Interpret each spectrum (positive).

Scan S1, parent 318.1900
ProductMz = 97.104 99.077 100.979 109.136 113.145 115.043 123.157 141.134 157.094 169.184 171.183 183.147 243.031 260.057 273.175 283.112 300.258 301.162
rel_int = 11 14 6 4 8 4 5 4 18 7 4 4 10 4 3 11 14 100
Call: Ion formula C15H28NO6+; adduct and structure open. A better scan would help confirm this. Observed at 316 s.

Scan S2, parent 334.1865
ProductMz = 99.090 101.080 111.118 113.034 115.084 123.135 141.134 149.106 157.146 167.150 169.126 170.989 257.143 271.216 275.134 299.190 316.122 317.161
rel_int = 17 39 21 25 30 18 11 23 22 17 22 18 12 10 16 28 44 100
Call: Neutral losses: NH3 to 317.161. Low-mass fragments fit 113.034 C4H5N2O2+, 111.118 C8H15+. Observed at 629 s.

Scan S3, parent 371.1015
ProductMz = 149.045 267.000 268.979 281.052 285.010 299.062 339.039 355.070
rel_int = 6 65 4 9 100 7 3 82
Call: Reads as siloxane background ion. A better scan would help confirm this. Observed at 667 s.

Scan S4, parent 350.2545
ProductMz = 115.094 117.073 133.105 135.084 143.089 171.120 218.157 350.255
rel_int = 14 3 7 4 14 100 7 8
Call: Formula candidates: C18H40NOS2+ (score 0.13, explains 82%). Observed at 376 s.

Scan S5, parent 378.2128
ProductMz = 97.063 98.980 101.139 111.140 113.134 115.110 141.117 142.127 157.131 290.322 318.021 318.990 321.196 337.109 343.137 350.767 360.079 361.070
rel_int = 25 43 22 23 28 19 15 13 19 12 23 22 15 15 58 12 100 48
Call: Unknown. Observed at 297 s.

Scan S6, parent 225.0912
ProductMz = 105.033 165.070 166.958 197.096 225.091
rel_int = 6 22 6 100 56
ion = [C7H5O+] [C13H9+ (C2H4O2 lost)] - [C14H13O+ (CO lost)] [C15H13O2+ precursor]
Call: [M+H-H2O]+ of C15H14O3; best candidate, uncertain: methyl 2-hydroxy-2,2-diphenylacetate, COC(=O)C(O)(c1ccccc1)c1ccccc1. Observed at 264 s.
Possible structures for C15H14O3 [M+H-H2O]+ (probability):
methyl 2-hydroxy-2,2-diphenylacetate, COC(=O)C(O)(c1ccccc1)c1ccccc1 (0.69)
something else (0.31)

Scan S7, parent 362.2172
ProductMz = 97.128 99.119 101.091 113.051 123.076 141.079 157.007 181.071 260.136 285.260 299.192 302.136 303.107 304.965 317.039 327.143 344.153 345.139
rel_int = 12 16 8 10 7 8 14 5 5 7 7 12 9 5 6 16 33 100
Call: Ion formula C17H32NO7+; adduct and structure open. A better scan would help confirm this. Some main peaks are unassigned, so the spectrum may be mixed. Observed at 283 s.

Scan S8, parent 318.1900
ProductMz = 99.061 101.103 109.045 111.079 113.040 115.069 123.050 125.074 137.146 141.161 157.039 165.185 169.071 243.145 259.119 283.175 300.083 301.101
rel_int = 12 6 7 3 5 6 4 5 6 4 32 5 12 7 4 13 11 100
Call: Ion formula C15H28NO6+; adduct and structure open. A better scan would help confirm this. Some main peaks are unassigned, so the spectrum may be mixed. Observed at 282 s.

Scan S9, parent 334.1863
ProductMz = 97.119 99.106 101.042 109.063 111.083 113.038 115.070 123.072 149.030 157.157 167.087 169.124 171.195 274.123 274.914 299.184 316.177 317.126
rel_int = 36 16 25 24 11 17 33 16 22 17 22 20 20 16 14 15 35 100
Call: Neutral losses: H2O to 316.177. Low-mass fragments fit 169.124 C10H17O2+. Observed at 350 s.

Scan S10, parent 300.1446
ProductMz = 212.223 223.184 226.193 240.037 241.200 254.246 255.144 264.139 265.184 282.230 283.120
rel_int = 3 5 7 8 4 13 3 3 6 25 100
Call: Formula candidates: C14H22NO6+ (score 0.31, explains 20%). Observed at 246 s.

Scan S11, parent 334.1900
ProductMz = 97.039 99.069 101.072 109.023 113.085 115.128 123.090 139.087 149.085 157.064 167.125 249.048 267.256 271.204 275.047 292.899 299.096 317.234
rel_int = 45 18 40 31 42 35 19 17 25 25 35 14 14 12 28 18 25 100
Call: Low-mass fragments fit 101.072 C4H9N2O+, 97.039 C4H5N2O+. Observed at 501 s.

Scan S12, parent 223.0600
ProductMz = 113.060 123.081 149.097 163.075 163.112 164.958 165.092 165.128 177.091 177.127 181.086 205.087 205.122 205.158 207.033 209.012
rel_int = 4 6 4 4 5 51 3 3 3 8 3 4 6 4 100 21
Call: Reads as magnesium adduct ion (MgC5H15N2O4S+). Observed at 320 s.

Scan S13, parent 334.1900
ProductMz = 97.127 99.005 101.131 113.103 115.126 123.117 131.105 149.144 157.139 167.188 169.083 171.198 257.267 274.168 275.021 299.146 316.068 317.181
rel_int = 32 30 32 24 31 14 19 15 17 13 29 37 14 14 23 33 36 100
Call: Neutral losses: C2H4O2 to 274.168. Low-mass fragments fit 123.117 C9H15+. Observed at 543 s.

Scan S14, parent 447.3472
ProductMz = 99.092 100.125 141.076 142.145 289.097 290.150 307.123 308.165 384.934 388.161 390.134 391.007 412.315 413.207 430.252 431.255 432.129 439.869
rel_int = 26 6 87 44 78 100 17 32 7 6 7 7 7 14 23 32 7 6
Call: Low-mass fragments fit 141.076 C5H9N4O+, 99.092 C5H11N2+. Observed at 491 s.

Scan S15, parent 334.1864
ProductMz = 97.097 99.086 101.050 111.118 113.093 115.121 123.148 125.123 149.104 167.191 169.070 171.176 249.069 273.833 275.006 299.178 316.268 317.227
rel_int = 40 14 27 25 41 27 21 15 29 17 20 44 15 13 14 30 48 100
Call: Low-mass fragments fit 111.118 C8H15+. Observed at 462 s.

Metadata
Mass spectrometer: LTQ Velos ETD
Run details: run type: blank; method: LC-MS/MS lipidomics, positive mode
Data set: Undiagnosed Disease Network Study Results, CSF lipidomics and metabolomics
